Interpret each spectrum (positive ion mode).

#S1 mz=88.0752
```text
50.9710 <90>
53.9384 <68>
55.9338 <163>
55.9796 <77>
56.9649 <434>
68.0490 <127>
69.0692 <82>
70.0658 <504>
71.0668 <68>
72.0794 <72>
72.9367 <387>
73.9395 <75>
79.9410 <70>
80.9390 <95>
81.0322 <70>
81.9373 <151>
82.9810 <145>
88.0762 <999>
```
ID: Neutral losses: H2O to 70.0658. Likely formula C4H9NO ([M+H]+, ion C4H10NO+). It comes off at 12.6 min.

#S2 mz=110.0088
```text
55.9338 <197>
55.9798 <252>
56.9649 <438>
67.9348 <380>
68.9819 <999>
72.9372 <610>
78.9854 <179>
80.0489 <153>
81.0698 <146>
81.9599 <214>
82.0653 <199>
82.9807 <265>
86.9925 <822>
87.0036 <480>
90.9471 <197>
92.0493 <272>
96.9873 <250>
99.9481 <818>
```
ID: Reads as inorganic or metal-containing ion. This scan alone may not settle the call. Estimated probability 0.76. It comes off at 13.0 min.

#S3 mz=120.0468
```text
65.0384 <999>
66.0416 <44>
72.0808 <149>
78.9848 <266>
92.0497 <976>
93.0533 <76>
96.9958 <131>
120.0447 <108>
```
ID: Fragments: 92.0497 C6H6N+, 65.0384 C5H5+. Likely formula C7H5NO ([M+H]+, ion C7H6NO+). Estimated probability 0.87. It comes off at 13.0 min.
Structure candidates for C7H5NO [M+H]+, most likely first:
Benzoxazole, c1ccc2ocnc2c1 0.12
Anthranil, c1ccc2nocc2c1 0.09
2-Hydroxybenzonitrile, N#Cc1ccccc1O 0.04
other 0.75

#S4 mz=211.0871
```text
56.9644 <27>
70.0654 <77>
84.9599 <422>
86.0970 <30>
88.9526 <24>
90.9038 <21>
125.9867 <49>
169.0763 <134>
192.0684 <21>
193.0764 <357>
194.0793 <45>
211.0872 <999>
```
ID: Likely calcium adduct ion: CaC7H18NO2Na+. Estimated probability 0.53. It comes off at 13.2 min.

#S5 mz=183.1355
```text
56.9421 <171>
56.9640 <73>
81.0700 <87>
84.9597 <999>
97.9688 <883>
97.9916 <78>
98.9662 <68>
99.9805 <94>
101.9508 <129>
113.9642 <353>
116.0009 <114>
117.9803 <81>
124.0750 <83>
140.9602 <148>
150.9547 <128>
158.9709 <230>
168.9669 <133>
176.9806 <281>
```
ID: Reads as inorganic or metal-containing ion. Estimated probability 0.80. It comes off at 13.5 min.

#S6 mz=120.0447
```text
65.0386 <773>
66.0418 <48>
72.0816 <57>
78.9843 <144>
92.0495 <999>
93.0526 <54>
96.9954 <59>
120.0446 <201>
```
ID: Neutral losses: CO to 92.0495. Best ion formula, uncertain: C7H6NO+. This scan alone may not settle the call. Estimated probability 0.85. It comes off at 13.5 min.
Structure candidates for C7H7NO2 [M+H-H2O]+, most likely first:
2-Aminobenzoic acid, Nc1ccccc1C(=O)O 0.39
2-Pyridylacetic acid, O=C(O)Cc1ccccn1 0.03
other 0.58

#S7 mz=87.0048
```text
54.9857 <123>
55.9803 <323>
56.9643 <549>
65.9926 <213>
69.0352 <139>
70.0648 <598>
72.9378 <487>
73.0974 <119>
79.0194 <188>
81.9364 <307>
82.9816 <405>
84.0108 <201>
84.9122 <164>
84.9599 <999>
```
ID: Reads as inorganic or metal-containing ion. Estimated probability 0.80. It comes off at 13.6 min.

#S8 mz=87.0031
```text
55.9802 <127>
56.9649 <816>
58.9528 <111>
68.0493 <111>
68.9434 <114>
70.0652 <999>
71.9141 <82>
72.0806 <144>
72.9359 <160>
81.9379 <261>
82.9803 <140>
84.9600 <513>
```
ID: Reads as inorganic or metal-containing ion. Estimated probability 0.80. It comes off at 13.8 min.

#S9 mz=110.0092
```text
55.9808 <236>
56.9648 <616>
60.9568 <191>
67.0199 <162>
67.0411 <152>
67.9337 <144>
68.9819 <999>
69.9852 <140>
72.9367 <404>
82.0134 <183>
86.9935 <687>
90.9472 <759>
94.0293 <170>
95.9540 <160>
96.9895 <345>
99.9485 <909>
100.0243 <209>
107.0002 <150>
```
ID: Reads as inorganic or metal-containing ion. This scan alone may not settle the call. Estimated probability 0.78. It comes off at 13.8 min.

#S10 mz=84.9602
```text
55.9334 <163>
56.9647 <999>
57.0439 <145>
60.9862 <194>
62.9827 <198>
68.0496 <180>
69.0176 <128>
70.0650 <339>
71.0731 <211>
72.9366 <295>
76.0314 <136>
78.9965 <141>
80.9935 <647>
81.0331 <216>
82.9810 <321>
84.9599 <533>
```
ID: Reads as inorganic or metal-containing ion. Estimated probability 0.80. It comes off at 13.9 min.

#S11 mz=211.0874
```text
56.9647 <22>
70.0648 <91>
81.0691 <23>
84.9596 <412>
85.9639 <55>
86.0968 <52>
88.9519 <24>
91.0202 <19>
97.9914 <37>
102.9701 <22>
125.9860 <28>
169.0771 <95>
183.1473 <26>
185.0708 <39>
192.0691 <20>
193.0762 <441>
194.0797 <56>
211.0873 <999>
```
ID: Likely calcium adduct ion: CaC7H18NO2Na+. Estimated probability 0.53. It comes off at 14.4 min.

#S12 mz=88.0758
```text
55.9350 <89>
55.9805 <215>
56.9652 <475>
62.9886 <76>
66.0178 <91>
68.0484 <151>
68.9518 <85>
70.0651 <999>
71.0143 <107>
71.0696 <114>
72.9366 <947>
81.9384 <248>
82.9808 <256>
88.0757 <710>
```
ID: Neutral losses: H2O to 70.0651. Likely formula C4H9NO ([M+H]+, ion C4H10NO+). Much of the strong signal is not assigned to this ion. It comes off at 14.6 min.

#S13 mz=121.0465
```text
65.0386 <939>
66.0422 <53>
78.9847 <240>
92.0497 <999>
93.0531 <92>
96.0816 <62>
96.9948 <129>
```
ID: Best ion formula, uncertain: C7H6NO+. What was isolated is the M+1 isotope of that ion. Estimated probability 0.55. It comes off at 14.8 min.

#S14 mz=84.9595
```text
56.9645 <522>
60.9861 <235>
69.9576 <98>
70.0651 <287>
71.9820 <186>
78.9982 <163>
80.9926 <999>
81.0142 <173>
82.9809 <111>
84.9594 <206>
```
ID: Reads as inorganic or metal-containing ion. Estimated probability 0.80. It comes off at 14.9 min.

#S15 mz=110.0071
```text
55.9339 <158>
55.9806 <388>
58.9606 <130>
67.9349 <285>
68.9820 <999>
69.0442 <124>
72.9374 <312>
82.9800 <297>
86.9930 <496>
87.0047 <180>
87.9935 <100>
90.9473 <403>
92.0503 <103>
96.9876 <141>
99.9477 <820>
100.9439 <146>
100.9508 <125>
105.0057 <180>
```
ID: Reads as inorganic or metal-containing ion. Estimated probability 0.80. It comes off at 15.1 min.

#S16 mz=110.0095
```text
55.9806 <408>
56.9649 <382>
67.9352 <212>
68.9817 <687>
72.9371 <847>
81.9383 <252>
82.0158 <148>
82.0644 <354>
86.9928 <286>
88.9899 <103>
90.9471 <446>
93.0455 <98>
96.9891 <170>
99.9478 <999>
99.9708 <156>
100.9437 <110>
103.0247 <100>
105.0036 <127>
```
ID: Reads as inorganic or metal-containing ion. Estimated probability 0.80. It comes off at 15.1 min.

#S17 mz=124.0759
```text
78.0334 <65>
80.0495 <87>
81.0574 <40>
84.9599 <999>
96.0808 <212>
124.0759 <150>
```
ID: Neutral losses: CO to 96.0808. The ion is C7H10NO+. Much of the strong signal is not assigned to this ion. It comes off at 15.2 min.

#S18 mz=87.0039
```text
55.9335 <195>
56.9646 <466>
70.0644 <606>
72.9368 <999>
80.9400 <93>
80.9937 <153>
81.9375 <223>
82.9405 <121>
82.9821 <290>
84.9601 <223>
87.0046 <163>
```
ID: Reads as inorganic or metal-containing ion. Estimated probability 0.80. It comes off at 15.3 min.

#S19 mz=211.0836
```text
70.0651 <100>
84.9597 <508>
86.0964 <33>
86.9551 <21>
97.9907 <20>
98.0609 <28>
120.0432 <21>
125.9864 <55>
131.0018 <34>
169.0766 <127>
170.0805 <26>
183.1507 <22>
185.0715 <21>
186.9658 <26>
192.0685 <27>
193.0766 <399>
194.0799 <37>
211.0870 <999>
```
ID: Likely calcium adduct ion: CaC7H18NO2Na+. Estimated probability 0.53. It comes off at 15.4 min.

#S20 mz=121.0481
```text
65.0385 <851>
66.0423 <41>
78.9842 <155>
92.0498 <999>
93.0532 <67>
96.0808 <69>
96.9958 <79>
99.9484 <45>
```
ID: Likely 2-Aminobenzoic acid, Nc1ccccc1C(=O)O (C7H7NO2, [M+H-H2O]+). What was isolated is the M+1 isotope of that ion. Estimated probability 0.72. It comes off at 15.6 min.

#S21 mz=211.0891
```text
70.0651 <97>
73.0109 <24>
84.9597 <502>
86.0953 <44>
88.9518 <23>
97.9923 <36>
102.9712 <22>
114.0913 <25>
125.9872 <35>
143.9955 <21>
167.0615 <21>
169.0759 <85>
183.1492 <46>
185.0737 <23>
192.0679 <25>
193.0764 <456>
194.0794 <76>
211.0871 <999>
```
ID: Likely formula C13H10N2O ([M+H]+, ion C13H11N2O+). It comes off at 16.1 min.

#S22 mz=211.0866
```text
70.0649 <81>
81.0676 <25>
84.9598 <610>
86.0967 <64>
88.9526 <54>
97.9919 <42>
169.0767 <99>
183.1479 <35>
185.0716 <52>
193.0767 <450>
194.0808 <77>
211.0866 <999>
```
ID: Likely calcium adduct ion: CaC7H18NO2Na+. Estimated probability 0.53. It comes off at 16.6 min.

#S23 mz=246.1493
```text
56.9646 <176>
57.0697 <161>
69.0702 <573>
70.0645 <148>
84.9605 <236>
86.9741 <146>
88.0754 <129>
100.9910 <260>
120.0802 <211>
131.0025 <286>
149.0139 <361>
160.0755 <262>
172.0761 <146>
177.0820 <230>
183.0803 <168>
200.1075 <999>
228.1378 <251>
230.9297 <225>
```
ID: Neutral losses: H2O to 228.1378, C2H6O to 200.1075. Peaks explained: 200.1075 C13H14NO+, 69.0702 C5H9+. Best ion formula, uncertain: C15H20NO2+. Estimated probability 0.60. It comes off at 16.6 min.
Structure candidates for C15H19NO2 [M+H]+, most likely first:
3-isopropyl-7a-phenyl bicyclic lactam, CC(C)C1COC2(c3ccccc3)CCC(=O)N12 0.14
other 0.86

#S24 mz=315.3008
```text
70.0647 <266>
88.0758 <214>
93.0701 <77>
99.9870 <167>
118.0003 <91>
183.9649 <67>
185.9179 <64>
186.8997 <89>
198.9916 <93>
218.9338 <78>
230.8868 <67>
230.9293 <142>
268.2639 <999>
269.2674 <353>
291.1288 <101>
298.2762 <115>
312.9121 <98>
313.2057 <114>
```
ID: Neutral losses: NH3 to 298.2762. The ion is C18H39N2O2+. This scan alone may not settle the call. Estimated probability 0.92. It comes off at 16.6 min.

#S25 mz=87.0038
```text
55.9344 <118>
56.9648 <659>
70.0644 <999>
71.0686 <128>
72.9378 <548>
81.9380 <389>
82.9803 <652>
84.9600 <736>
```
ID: Reads as inorganic or metal-containing ion. Estimated probability 0.80. It comes off at 16.7 min.

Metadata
Instrument: maXis
Run type: blank
Study: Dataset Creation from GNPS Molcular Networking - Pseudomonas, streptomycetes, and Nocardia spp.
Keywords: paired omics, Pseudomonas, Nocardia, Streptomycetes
